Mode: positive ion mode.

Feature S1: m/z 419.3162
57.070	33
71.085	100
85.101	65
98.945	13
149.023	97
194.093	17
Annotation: Tentative formulas, best first: C26H43O4+ (91% of fragment height). The first would be C26H42O4 as [M+H]+. If C26H43O4+: fragment formulas: 149.023 C8H5O3+, 85.101 C6H13+, 71.085 C5H11+, 57.070 C4H9+. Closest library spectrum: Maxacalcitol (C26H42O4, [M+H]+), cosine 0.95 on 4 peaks; too weak to name it.

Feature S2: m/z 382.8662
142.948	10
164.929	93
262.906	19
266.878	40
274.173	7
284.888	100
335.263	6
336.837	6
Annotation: Likely inorganic or metal-containing ion. Estimated probability 0.80.

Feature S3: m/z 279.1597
57.070	21	C4H9+
149.023	100	C8H5O3+
164.929	5
Annotation: [M+H]+ of C16H22O4; a weak lead is Dibutyl phthalate, CCCCOC(=O)c1ccccc1C(=O)OCCCC or something close to it. Class: Benzene and substituted derivatives. Estimated probability 0.55.
Ranked candidates for C16H22O4 [M+H]+: 55% Dibutyl phthalate, CCCCOC(=O)c1ccccc1C(=O)OCCCC; 11% Diisobutyl phthalate, CC(C)COC(=O)c1ccccc1C(=O)OCC(C)C; 34% not listed

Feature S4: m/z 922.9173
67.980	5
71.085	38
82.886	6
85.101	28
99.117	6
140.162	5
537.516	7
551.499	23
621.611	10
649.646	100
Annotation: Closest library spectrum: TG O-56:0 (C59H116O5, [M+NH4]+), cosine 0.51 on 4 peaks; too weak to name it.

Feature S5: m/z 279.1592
57.070	22	C4H9+
149.023	100	C8H5O3+
164.930	5
Annotation: [M+H]+ of C16H22O4; a weak lead is Dibutyl phthalate, CCCCOC(=O)c1ccccc1C(=O)OCCCC or something close to it. Estimated probability 0.55.
Ranked candidates for C16H22O4 [M+H]+: 55% Dibutyl phthalate, CCCCOC(=O)c1ccccc1C(=O)OCCCC; 11% Diisobutyl phthalate, CC(C)COC(=O)c1ccccc1C(=O)OCC(C)C; 34% not listed

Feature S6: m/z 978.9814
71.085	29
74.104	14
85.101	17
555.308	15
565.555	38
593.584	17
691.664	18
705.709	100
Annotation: Unassigned.

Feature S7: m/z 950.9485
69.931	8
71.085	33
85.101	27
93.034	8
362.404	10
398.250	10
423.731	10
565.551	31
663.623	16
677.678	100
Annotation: Unknown.

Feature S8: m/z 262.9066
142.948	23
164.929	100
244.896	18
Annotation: Likely inorganic or metal-containing ion. Estimated probability 0.80.

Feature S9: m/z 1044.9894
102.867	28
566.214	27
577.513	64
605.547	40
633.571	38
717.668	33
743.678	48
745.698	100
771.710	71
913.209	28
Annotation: Ion formula C67H130NO6+; adduct and structure open.

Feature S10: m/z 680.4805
60.928	12
427.268	16
495.261	31
551.325	63	C34H48O4P+
607.390	94	C38H56O4P+ (loss of C4H11N)
648.084	16
663.453	100	C42H64O4P+ (loss of NH3)
Annotation: [M+NH4]+ of C42H63O4P, probably Tris(2,4-di-tert-butylphenyl)phosphate, CC(C)(C)c1ccc(OP(=O)(Oc2ccc(C(C)(C)C)cc2C(C)(C)C)Oc2ccc(C(C)(C)C)cc2C(C)(C)C)c(C(C)(C)C)c1. Estimated probability 0.72.
Ranked candidates for C42H63O4P [M+NH4]+: 72% Tris(2,4-di-tert-butylphenyl)phosphate, CC(C)(C)c1ccc(OP(=O)(Oc2ccc(C(C)(C)C)cc2C(C)(C)C)Oc2ccc(C(C)(C)C)cc2C(C)(C)C)c(C(C)(C)C)c1; 4% tris(3,5-ditert-butylphenyl) phosphate, CC(C)(C)c1cc(OP(=O)(Oc2cc(C(C)(C)C)cc(C(C)(C)C)c2)Oc2cc(C(C)(C)C)cc(C(C)(C)C)c2)cc(C(C)(C)C)c1; 24% not listed

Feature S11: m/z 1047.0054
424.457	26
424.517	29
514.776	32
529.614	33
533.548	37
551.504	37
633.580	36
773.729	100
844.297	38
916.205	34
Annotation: Ion formula probably C67H132NO6+. Some main peaks are unassigned, so the spectrum may be mixed.

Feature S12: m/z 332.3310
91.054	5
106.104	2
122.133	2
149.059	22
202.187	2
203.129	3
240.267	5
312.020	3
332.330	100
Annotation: Ion formula C23H42N+; adduct and structure open.

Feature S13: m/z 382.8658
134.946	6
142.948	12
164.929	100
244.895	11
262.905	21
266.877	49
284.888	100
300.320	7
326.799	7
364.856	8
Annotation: Likely inorganic or metal-containing ion. Estimated probability 0.80.

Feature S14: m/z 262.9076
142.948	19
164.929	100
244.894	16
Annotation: Likely inorganic or metal-containing ion. Estimated probability 0.80.

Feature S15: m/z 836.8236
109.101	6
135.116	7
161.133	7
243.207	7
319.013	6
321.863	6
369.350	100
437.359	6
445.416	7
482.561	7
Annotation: Unknown.

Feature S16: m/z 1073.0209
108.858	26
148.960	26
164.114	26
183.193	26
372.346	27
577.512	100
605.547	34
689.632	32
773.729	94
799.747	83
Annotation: Ion formula C69H134NO6+; adduct and structure open.

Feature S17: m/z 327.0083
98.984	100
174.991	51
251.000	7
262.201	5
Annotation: Ion formula probably C9H19Cl3O4P+. Estimated probability 0.80.
Ranked candidates for C9H18Cl3O4P [M+H]+: 39% Tris(2-chloropropyl) phosphate, CC(Cl)COP(=O)(OCC(C)Cl)OCC(C)Cl; 17% Tris(1-chloro-2-propyl)phosphate, CC(CCl)OP(=O)(OC(C)CCl)OC(C)CCl; 6% bis(1-chloropropan-2-yl) 2-chloropropyl phosphate, CC(Cl)COP(=O)(OC(C)CCl)OC(C)CCl; 4% 1-chloropropan-2-yl bis(2-chloropropyl) phosphate, CC(Cl)COP(=O)(OCC(C)Cl)OC(C)CCl; 4% Tris(3-chloropropyl) phosphate, O=P(OCCCCl)(OCCCCl)OCCCCl; 30% not listed

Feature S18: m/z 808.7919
71.085	6	C5H11+
135.116	9	C10H15+
147.116	8	C11H15+
161.132	6	C12H17+
175.148	6	C13H19+
217.194	5	C16H25+
243.210	6	C18H27+
257.225	6	C19H29+
287.271	5	C21H35+
369.350	100	C27H45+
Annotation: A weak lead: CE 28:1, C55H98O2, [M+NH4]+. Estimated probability 0.62.

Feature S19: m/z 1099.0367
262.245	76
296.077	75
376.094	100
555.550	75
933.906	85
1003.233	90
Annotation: Ion formula probably C71H136NO6+. Some main peaks are unassigned, so the spectrum may be mixed.

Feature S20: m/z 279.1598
57.070	23	C4H9+
149.023	100	C8H5O3+
Annotation: [M+H]+ of C16H22O4; a weak lead is Dibutyl phthalate, CCCCOC(=O)c1ccccc1C(=O)OCCCC or something close to it. Estimated probability 0.55.
Ranked candidates for C16H22O4 [M+H]+: 55% Dibutyl phthalate, CCCCOC(=O)c1ccccc1C(=O)OCCCC; 11% Diisobutyl phthalate, CC(C)COC(=O)c1ccccc1C(=O)OCC(C)C; 34% not listed

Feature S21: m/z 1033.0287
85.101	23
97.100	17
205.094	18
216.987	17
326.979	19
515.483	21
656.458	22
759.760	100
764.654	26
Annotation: No annotation.

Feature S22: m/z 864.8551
135.117	8	C10H15+
136.935	5
147.117	6	C11H15+
149.132	8	C11H17+
257.226	8	C19H29+
369.350	100	C27H45+
710.805	7
788.481	7
Annotation: Ion formula probably C59H110NO2+. Estimated probability 0.64.

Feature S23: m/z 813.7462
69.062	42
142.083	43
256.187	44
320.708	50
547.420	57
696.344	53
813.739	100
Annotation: Ion formula C55H98NaO2+; adduct and structure open. This ion alone may not settle the call. Some main peaks are unassigned, so the spectrum may be mixed.

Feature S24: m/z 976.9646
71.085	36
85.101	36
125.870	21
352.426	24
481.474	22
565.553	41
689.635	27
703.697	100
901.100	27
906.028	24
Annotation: Ion formula probably C63H126NO5+.

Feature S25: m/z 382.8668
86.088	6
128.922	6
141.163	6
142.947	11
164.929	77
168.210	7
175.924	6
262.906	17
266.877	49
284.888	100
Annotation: Likely inorganic or metal-containing ion. Estimated probability 0.80.

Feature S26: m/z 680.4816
71.073	13
129.961	15
251.922	16
362.421	15
443.422	14	C31H55O+
495.261	29
551.329	69
607.389	100	C38H56O4P+ (loss of C4H11N)
663.454	87	C42H64O4P+ (loss of NH3)
663.546	19
Annotation: Tentatively Tris(2,4-di-tert-butylphenyl)phosphate, CC(C)(C)c1ccc(OP(=O)(Oc2ccc(C(C)(C)C)cc2C(C)(C)C)Oc2ccc(C(C)(C)C)cc2C(C)(C)C)c(C(C)(C)C)c1 (C42H63O4P, [M+NH4]+). This scan alone may not settle the call. Estimated probability 0.62.
Ranked candidates for C42H63O4P [M+NH4]+: 62% Tris(2,4-di-tert-butylphenyl)phosphate, CC(C)(C)c1ccc(OP(=O)(Oc2ccc(C(C)(C)C)cc2C(C)(C)C)Oc2ccc(C(C)(C)C)cc2C(C)(C)C)c(C(C)(C)C)c1; 3% tris(3,5-ditert-butylphenyl) phosphate, CC(C)(C)c1cc(OP(=O)(Oc2cc(C(C)(C)C)cc(C(C)(C)C)c2)Oc2cc(C(C)(C)C)cc(C(C)(C)C)c2)cc(C(C)(C)C)c1; 35% not listed

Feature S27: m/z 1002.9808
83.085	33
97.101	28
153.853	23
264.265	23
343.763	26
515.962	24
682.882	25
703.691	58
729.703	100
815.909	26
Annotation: No confident match or formula.

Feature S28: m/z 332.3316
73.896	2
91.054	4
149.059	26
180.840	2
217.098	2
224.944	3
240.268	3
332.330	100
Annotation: Ion formula C23H42N+; adduct and structure open.

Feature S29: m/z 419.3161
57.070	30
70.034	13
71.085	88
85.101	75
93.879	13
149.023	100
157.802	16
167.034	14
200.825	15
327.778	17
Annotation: Tentative formulas, best first: C26H43O4+ (62% of fragment height). The first would be C26H42O4 as [M+H]+. If C26H43O4+: fragments: 167.034 C8H7O4+, 149.023 C8H5O3+, 85.101 C6H13+, 71.085 C5H11+, 57.070 C4H9+.

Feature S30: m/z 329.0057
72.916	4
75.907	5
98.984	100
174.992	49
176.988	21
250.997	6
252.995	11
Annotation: Ion formula probably C9H19Cl3O4P+. What was isolated is the M+2 isotope of that ion. Estimated probability 0.63.

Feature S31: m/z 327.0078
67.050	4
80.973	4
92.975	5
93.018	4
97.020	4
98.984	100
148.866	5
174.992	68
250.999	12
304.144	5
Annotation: Ion formula probably C9H19Cl3O4P+. Estimated probability 0.80.
Ranked candidates for C9H18Cl3O4P [M+H]+: 38% Tris(2-chloropropyl) phosphate, CC(Cl)COP(=O)(OCC(C)Cl)OCC(C)Cl; 17% Tris(1-chloro-2-propyl)phosphate, CC(CCl)OP(=O)(OC(C)CCl)OC(C)CCl; 6% bis(1-chloropropan-2-yl) 2-chloropropyl phosphate, CC(Cl)COP(=O)(OC(C)CCl)OC(C)CCl; 4% 1-chloropropan-2-yl bis(2-chloropropyl) phosphate, CC(Cl)COP(=O)(OCC(C)Cl)OC(C)CCl; 4% Tris(3-chloropropyl) phosphate, O=P(OCCCCl)(OCCCCl)OCCCCl; 31% not listed

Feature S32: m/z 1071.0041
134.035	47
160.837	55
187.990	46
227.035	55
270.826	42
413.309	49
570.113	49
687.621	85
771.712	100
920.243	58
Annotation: Ion formula probably C69H132NO6+.

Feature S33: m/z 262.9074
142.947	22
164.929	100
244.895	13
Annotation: Likely inorganic or metal-containing ion. Estimated probability 0.80.

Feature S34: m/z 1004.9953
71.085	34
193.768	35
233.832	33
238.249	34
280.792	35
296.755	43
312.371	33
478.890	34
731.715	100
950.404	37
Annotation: Ion formula probably C65H130NO5+. Some main peaks are unassigned, so the spectrum may be mixed.

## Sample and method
Organism or sample type: Homo sapiens
Mass spectrometer: Thermo Q Exactive Orbitrap
Material: prostate cancer cells
Strain: CWR22res
Genotype: empty vector control
Extract: butanol-methanol 1:1
Run details: chromatography: Reversed phase; Acquity CSH C18 (100 x 2.1mm, 1.7um); condition: CWR22res_EV
Dataset: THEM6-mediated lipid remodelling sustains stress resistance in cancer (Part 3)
